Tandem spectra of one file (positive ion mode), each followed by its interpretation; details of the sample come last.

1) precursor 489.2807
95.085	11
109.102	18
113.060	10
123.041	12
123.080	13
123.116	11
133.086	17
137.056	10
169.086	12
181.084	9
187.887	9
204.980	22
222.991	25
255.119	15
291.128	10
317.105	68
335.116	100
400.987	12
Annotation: Low-mass fragments fit 169.086 C9H13O3+, 123.116 C9H15+, 123.080 C8H11O+, 113.060 C6H9O2+, 109.102 C8H13+, 95.085 C7H11+. Formula: undetermined. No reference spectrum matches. RT = 13.6 min

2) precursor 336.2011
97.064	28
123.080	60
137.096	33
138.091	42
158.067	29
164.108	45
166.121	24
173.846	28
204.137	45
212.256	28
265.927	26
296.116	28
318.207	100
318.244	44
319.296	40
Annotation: Ion formula probably C15H30NO7+. This ion alone may not settle the call. RT = 13.7 min

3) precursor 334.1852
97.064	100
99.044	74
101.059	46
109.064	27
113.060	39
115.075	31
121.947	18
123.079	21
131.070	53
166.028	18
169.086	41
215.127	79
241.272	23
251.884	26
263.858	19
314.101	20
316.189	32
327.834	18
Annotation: Ion C15H28NO7+, likely [M+NH4]+ of C15H24O7; structure open. A better scan would help confirm this. RT = 13.7 min.
Peak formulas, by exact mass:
  97.064 C6H9O+
  99.044 C5H7O2+
  101.059 C5H9O2+
  109.064 C7H9O+
  113.060 C6H9O2+
  115.075 C6H11O2+
  131.070 C6H11O3+
  169.086 C9H13O3+ (C6H15NO4 lost)
  215.127 C11H19O4+ (C4H9NO3 lost)

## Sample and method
Organism or sample type: Homo sapiens
Mass spectrometer: LTQ Velos ETD
Clinical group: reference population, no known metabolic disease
Material: blood plasma
Method: LC-MS/MS lipidomics positive mode
Project: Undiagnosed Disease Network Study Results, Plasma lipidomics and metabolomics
